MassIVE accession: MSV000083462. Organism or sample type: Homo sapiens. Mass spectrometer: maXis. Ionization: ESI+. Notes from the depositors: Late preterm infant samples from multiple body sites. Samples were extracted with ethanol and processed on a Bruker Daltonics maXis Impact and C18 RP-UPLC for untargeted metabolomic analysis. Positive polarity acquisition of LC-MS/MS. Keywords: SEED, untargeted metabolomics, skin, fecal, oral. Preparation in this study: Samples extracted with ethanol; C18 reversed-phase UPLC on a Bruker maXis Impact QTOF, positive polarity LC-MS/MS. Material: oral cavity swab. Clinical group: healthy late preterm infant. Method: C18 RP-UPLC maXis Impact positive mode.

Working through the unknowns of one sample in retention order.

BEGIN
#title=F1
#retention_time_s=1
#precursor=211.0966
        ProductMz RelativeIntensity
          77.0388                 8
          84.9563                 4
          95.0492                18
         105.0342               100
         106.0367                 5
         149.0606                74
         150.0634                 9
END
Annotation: Likely 2-(2-Hydroxyethoxy)ethyl benzoate, O=C(OCCOCCO)c1ccccc1 (C11H14O4, [M+H]+). Estimated probability 0.75.
Fragment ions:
  77.0388 C6H5+ phenyl
  95.0492 C6H7O+
  105.0342 C7H5O+ benzoyl
  149.0606 C9H9O2+ (*CCOC(=O)c1ccccc1)
Possible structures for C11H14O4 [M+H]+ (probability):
  2-(2-Hydroxyethoxy)ethyl benzoate, O=C(OCCOCCO)c1ccccc1 0.75
  other 0.25

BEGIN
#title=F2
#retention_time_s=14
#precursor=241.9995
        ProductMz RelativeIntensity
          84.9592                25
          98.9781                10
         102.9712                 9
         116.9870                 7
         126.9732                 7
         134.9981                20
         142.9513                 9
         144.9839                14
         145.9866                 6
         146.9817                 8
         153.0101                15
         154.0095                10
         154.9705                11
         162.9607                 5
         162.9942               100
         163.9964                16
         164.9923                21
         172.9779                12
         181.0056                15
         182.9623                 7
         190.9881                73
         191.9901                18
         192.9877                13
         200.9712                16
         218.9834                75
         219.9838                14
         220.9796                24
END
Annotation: Reads as inorganic or metal-containing ion. Estimated probability 0.80.

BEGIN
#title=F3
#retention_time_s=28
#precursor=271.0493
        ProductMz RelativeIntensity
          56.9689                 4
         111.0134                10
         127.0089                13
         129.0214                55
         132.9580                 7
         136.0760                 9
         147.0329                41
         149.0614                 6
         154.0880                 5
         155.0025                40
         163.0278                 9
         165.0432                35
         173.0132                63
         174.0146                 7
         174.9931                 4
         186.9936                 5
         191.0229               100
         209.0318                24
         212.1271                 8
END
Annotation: Reads as metal adduct ion. Estimated probability 0.62.

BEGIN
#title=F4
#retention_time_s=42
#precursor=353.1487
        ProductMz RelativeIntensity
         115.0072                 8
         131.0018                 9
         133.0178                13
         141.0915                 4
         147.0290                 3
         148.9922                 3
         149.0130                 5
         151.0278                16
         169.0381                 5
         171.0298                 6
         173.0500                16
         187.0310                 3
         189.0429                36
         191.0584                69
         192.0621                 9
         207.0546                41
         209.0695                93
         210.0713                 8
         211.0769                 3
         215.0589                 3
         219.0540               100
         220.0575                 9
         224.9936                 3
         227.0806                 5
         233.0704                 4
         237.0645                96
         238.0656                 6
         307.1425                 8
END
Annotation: Formula candidates: C12H25N4O6S+ 0.12. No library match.

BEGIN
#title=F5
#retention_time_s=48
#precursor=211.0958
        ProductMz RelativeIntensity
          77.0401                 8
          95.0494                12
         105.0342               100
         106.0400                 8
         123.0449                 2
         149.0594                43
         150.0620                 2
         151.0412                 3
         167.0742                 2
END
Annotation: Likely 2-(2-Hydroxyethoxy)ethyl benzoate, O=C(OCCOCCO)c1ccccc1 (C11H14O4, [M+H]+). Estimated probability 0.74.
Fragment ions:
  77.0401 C6H5+ phenyl
  95.0494 C6H7O+
  105.0342 C7H5O+ benzoyl
  149.0594 C9H9O2+ (*CCOC(=O)c1ccccc1)
Possible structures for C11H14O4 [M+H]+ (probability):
  2-(2-Hydroxyethoxy)ethyl benzoate, O=C(OCCOCCO)c1ccccc1 0.74
  other 0.26

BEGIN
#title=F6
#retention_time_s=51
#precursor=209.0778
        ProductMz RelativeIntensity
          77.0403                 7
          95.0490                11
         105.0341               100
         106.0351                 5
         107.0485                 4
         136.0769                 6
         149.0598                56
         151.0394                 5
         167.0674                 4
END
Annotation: Ion formula probably C9H14NaO4+. This scan alone may not settle the call. Estimated probability 0.67.
Fragment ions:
  77.0403 C6H5+
  105.0341 C7H5O+
  149.0598 C9H9O2+ loss of H5NaO2

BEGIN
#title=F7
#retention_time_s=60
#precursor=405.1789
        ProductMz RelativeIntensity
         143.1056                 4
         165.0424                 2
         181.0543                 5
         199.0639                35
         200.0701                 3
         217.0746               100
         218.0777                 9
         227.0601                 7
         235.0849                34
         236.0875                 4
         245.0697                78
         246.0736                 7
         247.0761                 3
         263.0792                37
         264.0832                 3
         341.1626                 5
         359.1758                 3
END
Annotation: Formula candidates: C19H25N4O6+ 0.17. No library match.

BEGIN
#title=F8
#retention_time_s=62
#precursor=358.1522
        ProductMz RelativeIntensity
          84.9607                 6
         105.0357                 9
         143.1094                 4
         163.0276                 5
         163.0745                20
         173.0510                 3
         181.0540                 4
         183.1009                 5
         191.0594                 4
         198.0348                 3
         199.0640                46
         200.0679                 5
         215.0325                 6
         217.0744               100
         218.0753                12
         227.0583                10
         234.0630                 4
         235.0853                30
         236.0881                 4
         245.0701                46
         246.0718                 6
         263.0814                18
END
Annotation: Ion formula probably C14H25NNaO8+. This ion alone may not settle the call. Estimated probability 0.64.
Fragment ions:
  105.0357 C7H5O+
